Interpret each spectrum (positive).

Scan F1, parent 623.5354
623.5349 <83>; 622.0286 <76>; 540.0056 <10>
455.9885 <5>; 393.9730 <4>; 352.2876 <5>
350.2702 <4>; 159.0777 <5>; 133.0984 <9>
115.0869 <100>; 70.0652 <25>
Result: Best ion formula, uncertain: C37H71N2O5+. This spectrum alone may not be enough to confirm it. Confidence 0.74. Observed at 21.9 min.
Possible structures for C37H70N2O5 [M+H]+ (probability): CCCCCCC=CCCCCCCCC(=O)OC(CCCCCCCCCCCCC)CC(=O)NC(CCCN)C(=O)O (in silico) (0.07); CCCCCCC=CCCCCCCCC(=O)OC(CCCCCCCC)CCCCCCC(=O)NC(CCCN)C(=O)O (0.06); none of these (0.87)
Peak assignments: 623.5349 = precursor; 350.2702 = C21H36NO3+; 115.0869 = C5H11N2O+; 70.0652 = C4H8N+

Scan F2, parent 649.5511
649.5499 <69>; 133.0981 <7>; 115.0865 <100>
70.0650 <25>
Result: C39H73N2O5+; most likely C39H72N2O5 as [M+H]+. No structure assigned. Confidence 0.92. Observed at 22.0 min.
Possible structures for C39H72N2O5 [M+H]+ (probability): CCCCCCC=CCCCCCCCC(=O)OC(C=CCCCCCCCC)CCCCCCC(=O)NC(CCCN)C(=O)O (0.06); CCCCCC=CCC=CCCCCCCCC(=O)OC(CCCCCCCC)CCCCCCC(=O)NC(CCCN)C(=O)O (0.06); none of these (0.88)
Peak assignments: 649.5499 = precursor; 133.0981 = C5H13N2O2+; 115.0865 = C5H11N2O+; 70.0650 = C4H8N+

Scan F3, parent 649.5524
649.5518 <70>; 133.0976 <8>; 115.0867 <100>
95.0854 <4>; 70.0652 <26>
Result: C39H73N2O5+; most likely C39H72N2O5 as [M+H]+. No structure assigned. Confidence 0.92. Observed at 22.0 min.
Possible structures for C39H72N2O5 [M+H]+ (probability): CCCCCCC=CCCCCCCCC(=O)OC(C=CCCCCCCCC)CCCCCCC(=O)NC(CCCN)C(=O)O (0.06); CCCCCC=CCC=CCCCCCCCC(=O)OC(CCCCCCCC)CCCCCCC(=O)NC(CCCN)C(=O)O (0.06); none of these (0.88)
Peak assignments: 649.5518 = precursor; 133.0976 = C5H13N2O2+; 115.0867 = C5H11N2O+; 95.0854 = C7H11+; 70.0652 = C4H8N+

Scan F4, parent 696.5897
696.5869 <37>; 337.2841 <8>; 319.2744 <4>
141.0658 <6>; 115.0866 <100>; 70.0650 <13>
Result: Best ion formula, uncertain: C40H78N3O6+. Confidence 0.64. Observed at 21.9 min.
Peak assignments: 696.5869 = precursor; 337.2841 = C20H37N2O2+; 319.2744 = C20H35N2O+; 141.0658 = C6H9N2O2+; 115.0866 = C5H11N2O+; 70.0650 = C4H8N+

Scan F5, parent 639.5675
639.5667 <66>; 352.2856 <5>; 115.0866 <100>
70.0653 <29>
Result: C38H75N2O5+; most likely C38H74N2O5 as [M+H]+. No structure assigned. Likely class: Carboxylic acids and derivatives. Confidence 0.97. Observed at 21.6 min.
Possible structures for C38H74N2O5 [M+H]+ (probability): CCCCCCCCCCCCCCCCC(=O)OC(CCCCCCCCCCCCC)CC(=O)NC(CCCN)C(=O)O (in silico) (0.08); CCCCCCCCCCCCCCCCC(=O)OC(CCCCCCCC)CCCCCCC(=O)NC(CCCN)C(=O)O (0.03); CC(C)CCCCCCCCCCCCCC(=O)OC(CCCCCCCCCCC(C)C)CC(=O)NC(CCCN)C(=O)O (in silico) (0.03); none of these (0.86)
Peak assignments: 639.5667 = precursor; 352.2856 = C21H38NO3+; 115.0866 = C5H11N2O+; 70.0653 = C4H8N+

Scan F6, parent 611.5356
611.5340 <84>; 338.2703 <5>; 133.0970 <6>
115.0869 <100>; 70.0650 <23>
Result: [M+H]+ of C36H70N2O5; a weak lead is 5-amino-2-(9-decanoyloxyhenicosanoylamino)pentanoic acid, CCCCCCCCCCCCC(CCCCCCCC(=O)NC(CCCN)C(=O)O)OC(=O)CCCCCCCCC or something close to it. Likely class: Carboxylic acids and derivatives. Confidence 0.51. Observed at 22.0 min.
Possible structures for C36H70N2O5 [M+H]+ (probability): 5-amino-2-(9-decanoyloxyhenicosanoylamino)pentanoic acid, CCCCCCCCCCCCC(CCCCCCCC(=O)NC(CCCN)C(=O)O)OC(=O)CCCCCCCCC (0.21); 5-amino-2-(7-henicosanoyloxydecanoylamino)pentanoic acid, CCCCCCCCCCCCCCCCCCCCC(=O)OC(CCC)CCCCCC(=O)NC(CCCN)C(=O)O (0.10); 5-amino-2-(9-undecanoyloxyicosanoylamino)pentanoic acid, CCCCCCCCCCCC(CCCCCCCC(=O)NC(CCCN)C(=O)O)OC(=O)CCCCCCCCCC (0.09); 5-amino-2-(9-dodecanoyloxynonadecanoylamino)pentanoic acid, CCCCCCCCCCCC(=O)OC(CCCCCCCCCC)CCCCCCCC(=O)NC(CCCN)C(=O)O (0.08); 5-amino-2-(9-tridecanoyloxyoctadecanoylamino)pentanoic acid, CCCCCCCCCCCCC(=O)OC(CCCCCCCCC)CCCCCCCC(=O)NC(CCCN)C(=O)O (0.07); none of these (0.45)
Peak assignments: 611.5340 = precursor; 133.0970 = C5H13N2O2+; 115.0869 = C5H11N2O+; 70.0650 = C4H8N+

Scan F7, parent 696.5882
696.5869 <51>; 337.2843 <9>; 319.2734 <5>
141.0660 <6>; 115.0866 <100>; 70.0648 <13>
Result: Best ion formula, uncertain: C40H78N3O6+. Confidence 0.64. Observed at 21.7 min.
Peak assignments: 696.5869 = precursor; 337.2843 = C20H37N2O2+; 319.2734 = C20H35N2O+; 141.0660 = C6H9N2O2+; 115.0866 = C5H11N2O+; 70.0648 = C4H8N+

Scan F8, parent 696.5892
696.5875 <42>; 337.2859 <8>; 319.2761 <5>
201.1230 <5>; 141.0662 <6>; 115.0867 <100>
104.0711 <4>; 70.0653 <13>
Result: Best ion formula, uncertain: C40H78N3O6+. Confidence 0.64. Observed at 21.7 min.
Peak assignments: 696.5875 = precursor; 337.2859 = C20H37N2O2+; 201.1230 = C9H17N2O3+; 141.0662 = C6H9N2O2+; 115.0867 = C5H11N2O+; 104.0711 = C4H10NO2+; 70.0653 = C4H8N+

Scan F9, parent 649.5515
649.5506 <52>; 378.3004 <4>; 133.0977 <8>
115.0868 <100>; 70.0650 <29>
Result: C39H73N2O5+; most likely C39H72N2O5 as [M+H]+. No structure assigned. Confidence 0.92. Observed at 21.8 min.
Possible structures for C39H72N2O5 [M+H]+ (probability): CCCCCCC=CCCCCCCCC(=O)OC(C=CCCCCCCCC)CCCCCCC(=O)NC(CCCN)C(=O)O (0.06); CCCCCC=CCC=CCCCCCCCC(=O)OC(CCCCCCCC)CCCCCCC(=O)NC(CCCN)C(=O)O (0.06); none of these (0.88)
Peak assignments: 649.5506 = precursor; 378.3004 = C23H40NO3+; 133.0977 = C5H13N2O2+; 115.0868 = C5H11N2O+; 70.0650 = C4H8N+

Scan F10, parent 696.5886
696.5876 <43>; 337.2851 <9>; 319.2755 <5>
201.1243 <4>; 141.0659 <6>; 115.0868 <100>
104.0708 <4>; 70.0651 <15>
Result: Best ion formula, uncertain: C40H78N3O6+. Confidence 0.64. Observed at 22.0 min.
Peak assignments: 696.5876 = precursor; 337.2851 = C20H37N2O2+; 319.2755 = C20H35N2O+; 201.1243 = C9H17N2O3+; 141.0659 = C6H9N2O2+; 115.0868 = C5H11N2O+; 104.0708 = C4H10NO2+; 70.0651 = C4H8N+

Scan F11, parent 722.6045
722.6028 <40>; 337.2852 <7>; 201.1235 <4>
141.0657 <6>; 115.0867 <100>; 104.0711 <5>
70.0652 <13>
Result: Formula candidates: C42H80N3O6+ (score 0.13, explains 96%). Low-mass fragments fit 141.0657 C6H9N2O2+, 115.0867 C5H11N2O+, 70.0652 C4H8N+. Observed at 21.8 min.

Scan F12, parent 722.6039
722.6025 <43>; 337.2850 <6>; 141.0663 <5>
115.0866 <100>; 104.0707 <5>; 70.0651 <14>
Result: Formula candidates: C42H80N3O6+ (score 0.20, explains 100%). Low-mass fragments fit 141.0663 C6H9N2O2+, 115.0866 C5H11N2O+, 70.0651 C4H8N+. Observed at 22.0 min.

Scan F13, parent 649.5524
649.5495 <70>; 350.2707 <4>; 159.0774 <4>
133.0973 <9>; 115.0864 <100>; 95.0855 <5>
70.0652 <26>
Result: C39H73N2O5+; most likely C39H72N2O5 as [M+H]+. No structure assigned. Confidence 0.92. Observed at 21.7 min.
Possible structures for C39H72N2O5 [M+H]+ (probability): CCCCCCC=CCCCCCCCC(=O)OC(C=CCCCCCCCC)CCCCCCC(=O)NC(CCCN)C(=O)O (0.06); CCCCCC=CCC=CCCCCCCCC(=O)OC(CCCCCCCC)CCCCCCC(=O)NC(CCCN)C(=O)O (0.06); none of these (0.88)
Peak assignments: 649.5495 = precursor; 133.0973 = C5H13N2O2+; 115.0864 = C5H11N2O+; 95.0855 = C7H11+; 70.0652 = C4H8N+

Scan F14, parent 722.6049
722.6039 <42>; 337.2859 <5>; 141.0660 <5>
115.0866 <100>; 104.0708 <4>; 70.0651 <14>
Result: Low-mass fragments fit 141.0660 C6H9N2O2+, 115.0866 C5H11N2O+, 70.0651 C4H8N+. Observed at 22.1 min.

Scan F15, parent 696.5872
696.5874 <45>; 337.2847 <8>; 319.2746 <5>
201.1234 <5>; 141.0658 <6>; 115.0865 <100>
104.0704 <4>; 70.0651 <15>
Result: Best ion formula, uncertain: C40H78N3O6+. Confidence 0.64. Observed at 21.7 min.
Peak assignments: 696.5874 = precursor; 337.2847 = C20H37N2O2+; 319.2746 = C20H35N2O+; 201.1234 = C9H17N2O3+; 141.0658 = C6H9N2O2+; 115.0865 = C5H11N2O+; 104.0704 = C4H10NO2+; 70.0651 = C4H8N+

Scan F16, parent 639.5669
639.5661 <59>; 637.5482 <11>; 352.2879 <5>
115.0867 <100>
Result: C38H75N2O5+; most likely C38H74N2O5 as [M+H]+. No structure assigned. Likely class: Carboxylic acids and derivatives. Confidence 0.92. Observed at 21.8 min.
Possible structures for C38H74N2O5 [M+H]+ (probability): CCCCCCCCCCCCCCCCC(=O)OC(CCCCCCCCCCCCC)CC(=O)NC(CCCN)C(=O)O (in silico) (0.08); CCCCCCCCCCCCCCCCC(=O)OC(CCCCCCCC)CCCCCCC(=O)NC(CCCN)C(=O)O (0.03); CC(C)CCCCCCCCCCCCCC(=O)OC(CCCCCCCCCCC(C)C)CC(=O)NC(CCCN)C(=O)O (in silico) (0.03); none of these (0.86)
Peak assignments: 639.5661 = precursor; 115.0867 = C5H11N2O+

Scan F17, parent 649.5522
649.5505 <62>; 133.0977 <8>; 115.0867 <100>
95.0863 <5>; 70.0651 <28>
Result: C39H73N2O5+; most likely C39H72N2O5 as [M+H]+. No structure assigned. Confidence 0.92. Observed at 21.8 min.
Possible structures for C39H72N2O5 [M+H]+ (probability): CCCCCCC=CCCCCCCCC(=O)OC(C=CCCCCCCCC)CCCCCCC(=O)NC(CCCN)C(=O)O (0.06); CCCCCC=CCC=CCCCCCCCC(=O)OC(CCCCCCCC)CCCCCCC(=O)NC(CCCN)C(=O)O (0.06); none of these (0.88)
Peak assignments: 649.5505 = precursor; 133.0977 = C5H13N2O2+; 115.0867 = C5H11N2O+; 95.0863 = C7H11+; 70.0651 = C4H8N+

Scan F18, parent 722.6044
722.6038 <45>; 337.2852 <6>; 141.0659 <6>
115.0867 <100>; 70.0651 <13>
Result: Formula candidates: C42H80N3O6+ (score 0.20, explains 85%). Low-mass fragments fit 141.0659 C6H9N2O2+, 115.0867 C5H11N2O+, 70.0651 C4H8N+. Observed at 21.8 min.

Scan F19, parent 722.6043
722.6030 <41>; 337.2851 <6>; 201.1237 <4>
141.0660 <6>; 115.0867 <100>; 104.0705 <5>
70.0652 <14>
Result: Formula candidates: C42H80N3O6+ (score 0.14, explains 96%). Low-mass fragments fit 141.0660 C6H9N2O2+, 115.0867 C5H11N2O+, 70.0652 C4H8N+. Observed at 21.8 min.

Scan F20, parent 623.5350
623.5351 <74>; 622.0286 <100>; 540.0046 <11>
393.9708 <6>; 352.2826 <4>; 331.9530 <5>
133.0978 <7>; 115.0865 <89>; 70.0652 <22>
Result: Low-mass fragments fit 115.0865 C5H11N2O+, 70.0652 C4H8N+. Possible markers: 70.0652 (proline immonium). Observed at 21.9 min.

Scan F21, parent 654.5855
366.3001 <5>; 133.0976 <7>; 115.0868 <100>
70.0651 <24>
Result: [M+H]+ of C39H76N2O5; a weak lead is 5-amino-2-(9-decanoyloxytetracosanoylamino)pentanoic acid, CCCCCCCCCCCCCCCC(CCCCCCCC(=O)NC(CCCN)C(=O)O)OC(=O)CCCCCCCCC or something close to it. Likely class: Carboxylic acids and derivatives. The selected precursor is its M+1 isotope peak. Confidence 0.52. Observed at 22.1 min.

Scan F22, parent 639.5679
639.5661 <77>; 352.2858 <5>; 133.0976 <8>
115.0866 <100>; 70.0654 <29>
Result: C38H75N2O5+; most likely C38H74N2O5 as [M+H]+. No structure assigned. Likely class: Carboxylic acids and derivatives. Confidence 0.98. Observed at 21.6 min.
Possible structures for C38H74N2O5 [M+H]+ (probability): CCCCCCCCCCCCCCCCC(=O)OC(CCCCCCCCCCCCC)CC(=O)NC(CCCN)C(=O)O (in silico) (0.08); CCCCCCCCCCCCCCCCC(=O)OC(CCCCCCCC)CCCCCCC(=O)NC(CCCN)C(=O)O (0.03); CC(C)CCCCCCCCCCCCCC(=O)OC(CCCCCCCCCCC(C)C)CC(=O)NC(CCCN)C(=O)O (in silico) (0.03); none of these (0.86)
Peak assignments: 639.5661 = precursor; 352.2858 = C21H38NO3+; 133.0976 = C5H13N2O2+; 115.0866 = C5H11N2O+; 70.0654 = C4H8N+

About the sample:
Source: Vibrio
Instrument: impact II
Extract: Wet
Strain: MmMc-T24
Medium: agar
Dataset: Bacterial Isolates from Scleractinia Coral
